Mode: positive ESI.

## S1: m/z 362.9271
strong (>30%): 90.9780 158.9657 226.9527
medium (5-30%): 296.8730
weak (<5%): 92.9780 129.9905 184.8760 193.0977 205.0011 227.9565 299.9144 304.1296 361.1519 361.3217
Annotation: Reads as inorganic or metal-containing ion. Retention time: 14.5 min.

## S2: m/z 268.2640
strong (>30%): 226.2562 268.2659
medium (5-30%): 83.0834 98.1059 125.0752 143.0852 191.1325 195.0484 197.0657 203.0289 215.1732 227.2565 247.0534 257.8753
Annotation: Unknown. Retention time: 14.5 min.

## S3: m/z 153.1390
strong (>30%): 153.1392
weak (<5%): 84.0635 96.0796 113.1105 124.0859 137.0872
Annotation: Ion formula C9H17N2+; adduct and structure open. Retention time: 14.6 min.

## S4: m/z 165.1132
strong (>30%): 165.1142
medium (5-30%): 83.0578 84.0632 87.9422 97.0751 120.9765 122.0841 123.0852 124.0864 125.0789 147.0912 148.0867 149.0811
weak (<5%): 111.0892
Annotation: Ion formula C8H13N4+; adduct and structure open. A better scan would help confirm this. Retention time: 14.6 min.

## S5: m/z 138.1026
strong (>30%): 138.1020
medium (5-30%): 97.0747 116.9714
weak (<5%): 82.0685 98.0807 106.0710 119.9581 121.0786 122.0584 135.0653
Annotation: Tentative composition C7H12N3+. Retention time: 14.6 min.

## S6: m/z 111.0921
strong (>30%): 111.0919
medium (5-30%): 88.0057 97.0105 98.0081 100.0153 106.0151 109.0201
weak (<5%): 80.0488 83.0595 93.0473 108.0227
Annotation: Tentative composition C6H11N2+. A better scan would help confirm this. Retention time: 14.6 min.

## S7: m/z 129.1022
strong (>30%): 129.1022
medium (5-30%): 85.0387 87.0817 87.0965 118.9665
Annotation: Ion formula C6H13N2O+; adduct and structure open. A better scan would help confirm this. Retention time: 14.6 min.

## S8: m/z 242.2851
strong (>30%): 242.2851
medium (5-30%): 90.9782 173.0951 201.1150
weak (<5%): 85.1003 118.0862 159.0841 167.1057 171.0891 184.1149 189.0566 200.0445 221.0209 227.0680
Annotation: Ion formula C16H36N+; adduct and structure open. A better scan would help confirm this. Retention time: 14.6 min.

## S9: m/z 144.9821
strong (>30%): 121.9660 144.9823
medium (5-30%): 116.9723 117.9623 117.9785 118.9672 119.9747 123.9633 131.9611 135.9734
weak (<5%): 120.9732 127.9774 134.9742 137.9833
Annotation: Reads as inorganic or metal-containing ion. Retention time: 14.6 min.

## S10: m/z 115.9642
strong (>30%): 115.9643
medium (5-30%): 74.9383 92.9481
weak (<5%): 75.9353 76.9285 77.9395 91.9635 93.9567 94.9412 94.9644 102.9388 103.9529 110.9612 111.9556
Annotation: Reads as inorganic or metal-containing ion. Retention time: 14.7 min.

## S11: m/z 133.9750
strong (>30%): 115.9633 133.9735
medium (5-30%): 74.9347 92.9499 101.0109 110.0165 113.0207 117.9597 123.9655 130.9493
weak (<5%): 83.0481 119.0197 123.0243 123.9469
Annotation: Reads as inorganic or metal-containing ion. Retention time: 14.7 min.

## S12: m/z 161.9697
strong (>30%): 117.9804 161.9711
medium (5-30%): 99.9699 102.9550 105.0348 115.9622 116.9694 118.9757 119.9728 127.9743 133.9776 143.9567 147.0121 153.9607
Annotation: Reads as inorganic or metal-containing ion. Retention time: 14.7 min.

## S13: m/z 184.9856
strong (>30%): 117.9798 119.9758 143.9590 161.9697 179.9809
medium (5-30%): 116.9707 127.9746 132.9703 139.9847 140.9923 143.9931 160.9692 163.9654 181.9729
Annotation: Reads as inorganic or metal-containing ion. Retention time: 14.7 min.

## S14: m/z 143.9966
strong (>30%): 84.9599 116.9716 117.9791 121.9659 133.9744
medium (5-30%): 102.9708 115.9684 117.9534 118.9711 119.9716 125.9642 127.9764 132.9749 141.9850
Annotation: Reads as inorganic or metal-containing ion. Retention time: 14.7 min.

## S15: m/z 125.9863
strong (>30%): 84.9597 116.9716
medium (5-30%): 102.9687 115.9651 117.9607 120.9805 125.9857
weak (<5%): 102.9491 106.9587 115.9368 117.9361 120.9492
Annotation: Reads as inorganic or metal-containing ion. Retention time: 14.7 min.

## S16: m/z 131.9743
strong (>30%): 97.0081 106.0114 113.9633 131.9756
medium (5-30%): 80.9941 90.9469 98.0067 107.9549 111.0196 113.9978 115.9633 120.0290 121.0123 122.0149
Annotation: Reads as inorganic or metal-containing ion. A better scan would help confirm this. Retention time: 14.7 min.

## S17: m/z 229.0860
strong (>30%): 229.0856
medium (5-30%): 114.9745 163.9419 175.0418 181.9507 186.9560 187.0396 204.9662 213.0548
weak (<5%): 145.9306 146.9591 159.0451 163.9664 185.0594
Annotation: Likely formula C14H12O3 ([M+H]+, ion C14H13O3+). Retention time: 14.7 min.

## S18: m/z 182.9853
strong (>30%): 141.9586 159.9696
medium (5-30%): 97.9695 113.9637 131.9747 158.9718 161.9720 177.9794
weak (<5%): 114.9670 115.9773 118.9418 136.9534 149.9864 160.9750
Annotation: Reads as inorganic or metal-containing ion. Retention time: 14.8 min.

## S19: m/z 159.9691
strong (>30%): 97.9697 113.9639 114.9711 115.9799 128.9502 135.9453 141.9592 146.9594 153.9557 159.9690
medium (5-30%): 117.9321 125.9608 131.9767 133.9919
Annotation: Reads as inorganic or metal-containing ion. Retention time: 14.8 min.

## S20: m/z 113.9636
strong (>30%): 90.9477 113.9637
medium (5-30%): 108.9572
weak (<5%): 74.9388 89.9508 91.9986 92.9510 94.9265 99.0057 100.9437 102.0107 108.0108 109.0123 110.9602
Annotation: Reads as inorganic or metal-containing ion. Retention time: 14.8 min.

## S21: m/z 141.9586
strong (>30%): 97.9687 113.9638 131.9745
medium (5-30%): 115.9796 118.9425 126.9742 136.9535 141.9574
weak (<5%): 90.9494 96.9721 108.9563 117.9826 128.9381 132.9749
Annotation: Reads as inorganic or metal-containing ion. Retention time: 14.8 min.

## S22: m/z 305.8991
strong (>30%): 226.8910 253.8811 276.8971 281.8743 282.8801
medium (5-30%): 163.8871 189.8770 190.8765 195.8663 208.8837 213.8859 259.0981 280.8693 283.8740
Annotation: Reads as inorganic or metal-containing ion. Retention time: 14.9 min.

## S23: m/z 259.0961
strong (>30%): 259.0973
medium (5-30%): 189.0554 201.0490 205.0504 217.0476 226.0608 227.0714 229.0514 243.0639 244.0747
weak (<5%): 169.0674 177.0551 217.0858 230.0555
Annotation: Ion formula C15H15O4+; adduct and structure open. A better scan would help confirm this. Retention time: 14.9 min.

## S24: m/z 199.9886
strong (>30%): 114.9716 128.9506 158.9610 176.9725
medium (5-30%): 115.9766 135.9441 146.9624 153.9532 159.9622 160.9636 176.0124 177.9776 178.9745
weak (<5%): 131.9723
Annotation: Reads as inorganic or metal-containing ion. Retention time: 14.9 min.

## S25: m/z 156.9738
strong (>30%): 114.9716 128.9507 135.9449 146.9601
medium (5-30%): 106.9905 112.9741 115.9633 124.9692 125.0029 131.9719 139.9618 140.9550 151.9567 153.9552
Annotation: Reads as inorganic or metal-containing ion. Retention time: 14.9 min.

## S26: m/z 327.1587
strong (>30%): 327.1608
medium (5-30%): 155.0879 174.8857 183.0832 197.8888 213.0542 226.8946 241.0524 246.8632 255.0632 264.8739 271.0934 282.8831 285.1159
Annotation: Tentative composition C20H23O4+. A better scan would help confirm this. Retention time: 15.0 min.

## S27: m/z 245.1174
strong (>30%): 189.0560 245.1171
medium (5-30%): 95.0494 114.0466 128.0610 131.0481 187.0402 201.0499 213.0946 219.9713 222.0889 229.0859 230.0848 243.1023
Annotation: Ion formula C15H17O3+; adduct and structure open. Retention time: 15.0 min.

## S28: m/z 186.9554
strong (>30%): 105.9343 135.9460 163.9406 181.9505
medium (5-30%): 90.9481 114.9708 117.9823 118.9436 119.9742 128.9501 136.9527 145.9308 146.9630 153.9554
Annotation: Reads as inorganic or metal-containing ion. Retention time: 15.0 min.

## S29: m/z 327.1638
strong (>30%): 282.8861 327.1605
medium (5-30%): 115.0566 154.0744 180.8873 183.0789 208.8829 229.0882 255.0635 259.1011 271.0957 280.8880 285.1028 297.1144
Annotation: Losses from the precursor: C5H8 to 259.1011. Retention time: 15.0 min.

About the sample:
Species: Citrus sinensis
Instrument: maXis 4G
Preparation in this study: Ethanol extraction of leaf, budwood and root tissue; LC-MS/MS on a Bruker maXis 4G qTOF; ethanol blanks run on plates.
Extract: ethanol
Health: Sick
Material: Roots
Disease rating: 4
Strain: Valencia scion
Genotype: rootstock Swingle
Setting: orchard grove
Data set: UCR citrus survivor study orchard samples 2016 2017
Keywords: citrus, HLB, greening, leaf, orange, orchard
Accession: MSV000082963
